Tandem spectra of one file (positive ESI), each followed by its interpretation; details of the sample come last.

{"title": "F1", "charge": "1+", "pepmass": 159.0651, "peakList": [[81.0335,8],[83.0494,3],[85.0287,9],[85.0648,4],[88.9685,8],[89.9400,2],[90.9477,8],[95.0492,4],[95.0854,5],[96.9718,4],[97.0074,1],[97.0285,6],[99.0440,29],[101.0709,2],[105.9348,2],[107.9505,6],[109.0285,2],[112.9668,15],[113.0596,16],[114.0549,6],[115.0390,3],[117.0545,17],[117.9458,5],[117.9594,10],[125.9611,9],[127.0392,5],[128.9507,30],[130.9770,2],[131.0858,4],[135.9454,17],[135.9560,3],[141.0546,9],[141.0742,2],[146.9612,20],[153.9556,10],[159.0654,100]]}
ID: Fragments with one fitting formula: 141.0546 C7H9O3+, 127.0392 C6H7O3+, 117.0545 C5H9O3+, 115.0390 C5H7O3+, 114.0549 C5H8NO2+, 113.0596 C6H9O2+, 101.0709 C4H9N2O+, 99.0440 C5H7O2+, 97.0285 C5H5O2+, 95.0492 C6H7O+, 85.0648 C5H9O+, 85.0287 C4H5O2+, 83.0494 C5H7O+, 81.0335 C5H5O+. Formula: undetermined. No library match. RT 1.8 min.

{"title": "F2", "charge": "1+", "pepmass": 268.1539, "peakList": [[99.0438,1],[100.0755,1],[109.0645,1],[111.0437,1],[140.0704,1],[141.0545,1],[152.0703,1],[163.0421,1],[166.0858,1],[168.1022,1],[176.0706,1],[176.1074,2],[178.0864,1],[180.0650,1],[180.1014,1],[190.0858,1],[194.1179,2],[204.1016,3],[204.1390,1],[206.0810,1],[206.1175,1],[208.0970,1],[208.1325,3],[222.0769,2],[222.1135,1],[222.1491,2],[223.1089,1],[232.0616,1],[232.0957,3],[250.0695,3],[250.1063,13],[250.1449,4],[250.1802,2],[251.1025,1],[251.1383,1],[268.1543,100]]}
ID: Fragments with one fitting formula: 141.0545 C7H9O3+, 140.0704 C7H10NO2+, 99.0438 C5H7O2+. Formula: undetermined. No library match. RT 1.8 min.

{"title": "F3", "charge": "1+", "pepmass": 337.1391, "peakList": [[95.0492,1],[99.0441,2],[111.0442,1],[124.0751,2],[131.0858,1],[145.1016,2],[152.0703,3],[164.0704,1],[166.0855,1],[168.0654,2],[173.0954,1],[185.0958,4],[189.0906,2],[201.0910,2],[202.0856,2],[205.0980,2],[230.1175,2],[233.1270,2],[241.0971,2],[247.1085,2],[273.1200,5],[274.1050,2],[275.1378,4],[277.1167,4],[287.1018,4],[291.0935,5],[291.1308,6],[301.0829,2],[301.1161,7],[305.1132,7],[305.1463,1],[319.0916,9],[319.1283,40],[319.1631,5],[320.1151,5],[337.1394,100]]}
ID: Fragments with one fitting formula: 152.0703 C8H10NO2+. Formula: undetermined. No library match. RT 1.7 min.

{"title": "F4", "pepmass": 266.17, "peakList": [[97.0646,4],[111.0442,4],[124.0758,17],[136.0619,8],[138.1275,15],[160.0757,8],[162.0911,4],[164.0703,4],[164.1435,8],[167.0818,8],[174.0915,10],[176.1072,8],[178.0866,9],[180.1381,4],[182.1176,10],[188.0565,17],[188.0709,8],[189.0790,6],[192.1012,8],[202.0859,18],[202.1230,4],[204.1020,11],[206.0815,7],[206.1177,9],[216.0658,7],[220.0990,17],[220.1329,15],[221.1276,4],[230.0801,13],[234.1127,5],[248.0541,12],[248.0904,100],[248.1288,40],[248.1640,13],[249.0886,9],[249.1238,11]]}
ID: Fragments with one fitting formula: 164.1435 C11H18N+, 138.1275 C9H16N+. Formula: undetermined. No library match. RT 1.8 min.

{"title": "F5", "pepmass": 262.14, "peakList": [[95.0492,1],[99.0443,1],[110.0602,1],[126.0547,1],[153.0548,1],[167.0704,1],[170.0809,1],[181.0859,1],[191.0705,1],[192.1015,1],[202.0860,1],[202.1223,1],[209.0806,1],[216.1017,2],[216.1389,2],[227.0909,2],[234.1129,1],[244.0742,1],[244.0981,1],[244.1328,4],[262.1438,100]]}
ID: Fragments with one fitting formula: 170.0809 C8H12NO3+, 167.0704 C9H11O3+, 153.0548 C8H9O3+, 126.0547 C6H8NO2+, 110.0602 C6H8NO+, 99.0443 C5H7O2+, 95.0492 C6H7O+. Formula: undetermined. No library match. RT 1.8 min.

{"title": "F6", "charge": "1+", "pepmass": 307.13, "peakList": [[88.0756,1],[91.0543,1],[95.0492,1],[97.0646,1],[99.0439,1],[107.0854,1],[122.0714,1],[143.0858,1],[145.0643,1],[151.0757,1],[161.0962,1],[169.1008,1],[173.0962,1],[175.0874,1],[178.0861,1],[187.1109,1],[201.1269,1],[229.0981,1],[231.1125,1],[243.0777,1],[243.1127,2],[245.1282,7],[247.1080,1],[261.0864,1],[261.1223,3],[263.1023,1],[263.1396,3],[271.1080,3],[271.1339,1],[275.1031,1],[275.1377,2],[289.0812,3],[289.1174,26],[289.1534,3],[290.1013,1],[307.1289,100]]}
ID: Formula: undetermined. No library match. RT 1.7 min.

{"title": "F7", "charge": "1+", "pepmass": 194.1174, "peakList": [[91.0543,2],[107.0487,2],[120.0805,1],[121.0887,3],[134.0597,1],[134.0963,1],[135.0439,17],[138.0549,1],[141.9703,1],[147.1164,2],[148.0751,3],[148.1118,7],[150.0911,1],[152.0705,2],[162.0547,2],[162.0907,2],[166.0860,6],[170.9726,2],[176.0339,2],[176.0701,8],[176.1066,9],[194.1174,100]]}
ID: Fragments with one fitting formula: 152.0705 C8H10NO2+, 148.1118 C10H14N+, 147.1164 C11H15+, 134.0963 C9H12N+, 107.0487 C7H7O+, 91.0543 C7H7+. Formula: undetermined. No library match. RT 1.8 min.

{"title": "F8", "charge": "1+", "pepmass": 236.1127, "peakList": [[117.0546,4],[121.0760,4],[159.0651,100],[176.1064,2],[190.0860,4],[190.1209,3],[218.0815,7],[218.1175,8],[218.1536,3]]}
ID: Fragments with one fitting formula: 159.0651 C7H11O4+. Formula: undetermined. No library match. RT 1.8 min.
